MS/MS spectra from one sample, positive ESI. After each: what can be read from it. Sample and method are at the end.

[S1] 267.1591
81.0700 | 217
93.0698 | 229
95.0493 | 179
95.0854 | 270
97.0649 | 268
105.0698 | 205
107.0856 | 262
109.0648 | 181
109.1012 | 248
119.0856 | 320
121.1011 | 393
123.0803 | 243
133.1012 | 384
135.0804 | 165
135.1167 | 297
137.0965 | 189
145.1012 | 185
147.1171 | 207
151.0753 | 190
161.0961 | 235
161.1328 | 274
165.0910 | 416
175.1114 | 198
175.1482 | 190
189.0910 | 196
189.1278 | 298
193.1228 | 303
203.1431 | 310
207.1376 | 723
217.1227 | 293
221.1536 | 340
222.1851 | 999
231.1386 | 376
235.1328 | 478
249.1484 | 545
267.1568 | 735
Neutral losses: H2O to 249.1484, CH4O to 235.1328, 2 H2O to 231.1386, C2H4O2 to 207.1376. Fragments with one fitting formula: 165.0910 C10H13O2+, 161.1328 C12H17+, 147.1171 C11H15+, 137.0965 C9H13O+, 135.1167 C10H15+, 135.0804 C9H11O+, 123.0803 C8H11O+, 119.0856 C9H11+, 109.1012 C8H13+, 109.0648 C7H9O+, 107.0856 C8H11+, 105.0698 C8H9+, 97.0649 C6H9O+, 95.0854 C7H11+, 95.0493 C6H7O+, 93.0698 C7H9+, 81.0700 C6H9+. Retention 472 s.

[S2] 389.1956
93.0699 | 244 (C7H9+)
95.0492 | 295 (C6H7O+)
105.0697 | 155 (C8H9+)
107.0856 | 245 (C8H11+)
109.0647 | 195 (C7H9O+)
119.0855 | 209 (C9H11+)
121.0649 | 166 (C8H9O+)
125.0597 | 288 (C7H9O2+)
133.1016 | 158
135.0805 | 194 (C9H11O+)
137.0597 | 154 (C8H9O2+)
145.1009 | 158
147.0803 | 166 (C10H11O+)
155.0704 | 286 (C8H11O3+)
163.0756 | 167 (C10H11O2+)
173.0963 | 155 (C12H13O+)
183.1164 | 174 (C14H15+)
189.0683 | 207
197.1324 | 170 (C15H17+)
209.1334 | 160 (C16H17+)
217.0629 | 939
255.1377 | 190 (C17H19O2+)
269.1538 | 169 (C18H21O2+)
283.1691 | 175 (C19H23O2+)
297.1491 | 201 (C19H21O3+ (C3H8O3 lost))
297.1852 | 179 (C20H25O2+ (C2H4O4 lost))
307.1697 | 179 (C21H23O2+ (CH6O4 lost))
311.1639 | 178 (C20H23O3+ (C2H6O3 lost))
325.1432 | 199 (C20H21O4+ (C2H8O2 lost))
325.1803 | 401 (C21H25O3+ (CH2O2 + H2O lost))
343.1570 | 211
343.1888 | 248
353.1750 | 442 (C22H25O4+ (2 H2O lost))
371.1464 | 171
371.1858 | 606 (C22H27O5+ (H2O lost))
389.1955 | 999 (C22H29O6+ precursor)
Ion C22H29O6+, likely [M+H]+ of C22H28O6; structure open. Retention 403 s.

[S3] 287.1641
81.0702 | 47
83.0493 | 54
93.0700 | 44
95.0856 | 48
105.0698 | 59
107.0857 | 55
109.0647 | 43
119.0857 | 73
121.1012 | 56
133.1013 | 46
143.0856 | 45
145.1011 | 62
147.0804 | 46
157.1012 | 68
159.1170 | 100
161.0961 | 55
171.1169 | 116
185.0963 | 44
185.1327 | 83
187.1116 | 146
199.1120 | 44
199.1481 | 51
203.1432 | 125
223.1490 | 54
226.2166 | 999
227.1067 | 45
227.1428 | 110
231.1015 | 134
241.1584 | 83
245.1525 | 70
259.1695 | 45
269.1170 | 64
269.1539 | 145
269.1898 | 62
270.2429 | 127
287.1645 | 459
The ion is C18H23O3+. Retention 499 s.

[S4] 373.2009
81.0701 | 140 (C6H9+)
93.0699 | 160 (C7H9+)
95.0492 | 173 (C6H7O+)
95.0855 | 185 (C7H11+)
105.0697 | 212 (C8H9+)
107.0852 | 192 (C8H11+)
109.0651 | 287 (C7H9O+)
109.1012 | 139 (C8H13+)
119.0854 | 164 (C9H11+)
121.1011 | 175
131.0854 | 154 (C10H11+)
133.1012 | 154
143.0855 | 171 (C11H11+)
145.1011 | 223
149.0962 | 161 (C10H13O+)
157.1007 | 235 (C12H13+)
159.1170 | 216 (C12H15+)
161.0963 | 134 (C11H13O+)
171.1166 | 181 (C13H15+)
173.0962 | 128 (C12H13O+)
183.1170 | 129 (C14H15+)
197.1328 | 155 (C15H17+)
209.1326 | 169 (C16H17+)
213.1272 | 145 (C15H17O+)
225.1279 | 145 (C16H17O+)
267.1737 | 125 (C19H23O+)
281.1530 | 174 (C19H21O2+ (C3H8O3 lost))
299.2009 | 126 (C20H27O2+ (C2H2O3 lost))
309.1841 | 208 (C21H25O2+ (CH2O2 + H2O lost))
313.1801 | 154 (C20H25O3+ (C2H4O2 lost))
327.1582 | 152 (C20H23O4+ (C2H6O lost))
327.1962 | 326 (C21H27O3+ (CH2O2 lost))
337.1800 | 216 (C22H25O3+ (2 H2O lost))
355.1492 | 197
355.1916 | 347
373.2008 | 999 (C22H29O5+ precursor)
The ion is C22H29O5+. Retention 465 s.

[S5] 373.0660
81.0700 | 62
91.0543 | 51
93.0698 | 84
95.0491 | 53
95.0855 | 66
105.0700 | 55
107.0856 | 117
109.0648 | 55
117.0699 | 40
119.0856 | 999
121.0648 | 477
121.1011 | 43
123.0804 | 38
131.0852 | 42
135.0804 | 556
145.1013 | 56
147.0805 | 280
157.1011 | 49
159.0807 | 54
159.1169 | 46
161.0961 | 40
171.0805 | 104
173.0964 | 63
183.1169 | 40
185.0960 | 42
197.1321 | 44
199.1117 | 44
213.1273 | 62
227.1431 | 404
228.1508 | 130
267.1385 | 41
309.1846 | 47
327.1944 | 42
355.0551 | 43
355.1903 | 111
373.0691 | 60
Formula candidates: C17H18BrN4O+, score 0.34; C17H13N2O8+, score 0.24. Fragments with one fitting formula: 135.0804 C9H11O+, 121.0648 C8H9O+, 119.0856 C9H11+, 109.0648 C7H9O+, 107.0856 C8H11+, 105.0700 C8H9+, 95.0855 C7H11+, 95.0491 C6H7O+, 93.0698 C7H9+, 91.0543 C7H7+, 81.0700 C6H9+. Retention 504 s.

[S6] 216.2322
83.0856 | 140 (C6H11+)
97.1012 | 102 (C7H13+)
111.1168 | 28
198.2216 | 999 (C13H28N+ (H2O lost))
216.2323 | 92 (C13H30NO+ precursor)
Tentatively the lipid SPB 13:0;O (C13H29NO, [M+H]+). Retention 516 s.

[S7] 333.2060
81.0699 | 135 (C6H9+)
93.0698 | 141 (C7H9+)
95.0856 | 141 (C7H11+)
105.0698 | 148 (C8H9+)
107.0855 | 218 (C8H11+)
109.1011 | 136 (C8H13+)
119.0857 | 206 (C9H11+)
121.1012 | 177
131.0857 | 171 (C10H11+)
133.1012 | 159
135.0804 | 136 (C9H11O+)
145.1015 | 174
157.1010 | 164 (C12H13+)
159.0805 | 144 (C11H11O+)
159.1170 | 180 (C12H15+)
171.1170 | 169 (C13H15+)
173.1325 | 161 (C13H17+)
177.0894 | 172
185.1324 | 202 (C14H17+)
187.1115 | 145 (C13H15O+)
199.1475 | 138 (C15H19+)
213.1272 | 182 (C15H17O+)
227.1437 | 170 (C16H19O+)
241.1587 | 182 (C17H21O+ (C3H8O3 lost))
245.1533 | 135 (C16H21O2+ (C4H8O2 lost))
255.1383 | 135 (C17H19O2+ (C3H10O2 lost))
269.1540 | 298 (C18H21O2+ (C2H8O2 lost))
273.1488 | 151 (C17H21O3+ (C3H8O lost))
287.1642 | 404 (C18H23O3+ (C2H6O lost))
287.2000 | 153 (C19H27O2+ (CH2O2 lost))
297.1486 | 188
297.1850 | 217 (C20H25O2+ (2 H2O lost))
315.1213 | 176
315.1589 | 460
315.1957 | 335 (C20H27O3+ (H2O lost))
333.2044 | 999 (C20H29O4+ precursor)
Ion C20H29O4+, likely [M+H]+ of C20H28O4; structure open. Retention 463 s.

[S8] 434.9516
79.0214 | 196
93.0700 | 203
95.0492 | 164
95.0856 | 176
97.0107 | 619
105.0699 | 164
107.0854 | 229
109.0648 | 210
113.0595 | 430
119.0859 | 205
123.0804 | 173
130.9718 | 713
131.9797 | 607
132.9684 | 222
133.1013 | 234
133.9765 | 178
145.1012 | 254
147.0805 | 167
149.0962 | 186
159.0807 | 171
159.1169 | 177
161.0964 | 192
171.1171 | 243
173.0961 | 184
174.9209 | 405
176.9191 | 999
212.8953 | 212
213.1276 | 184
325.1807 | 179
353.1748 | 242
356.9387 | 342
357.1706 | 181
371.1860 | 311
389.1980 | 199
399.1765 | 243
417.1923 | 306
Fragments with one fitting formula: 171.1171 C13H15+, 159.1169 C12H15+, 149.0962 C10H13O+, 123.0804 C8H11O+, 119.0859 C9H11+, 113.0595 C6H9O2+, 109.0648 C7H9O+, 107.0854 C8H11+, 105.0699 C8H9+, 95.0856 C7H11+, 95.0492 C6H7O+, 93.0700 C7H9+. Retention 408 s.

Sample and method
Source given for the study: environmental samples
MS platform: Q Exactive
Study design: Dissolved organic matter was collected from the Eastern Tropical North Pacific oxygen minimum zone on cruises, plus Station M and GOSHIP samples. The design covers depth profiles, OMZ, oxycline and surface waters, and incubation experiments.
Extract: solid phase extraction (PPL), methanol
Method: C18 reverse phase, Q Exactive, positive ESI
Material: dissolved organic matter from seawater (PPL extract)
Setting: Surface
Latitude and longitude as deposited: 18.50 N, 108.50 W
Dataset: Lab ETNP 2017 and 2018
Accession: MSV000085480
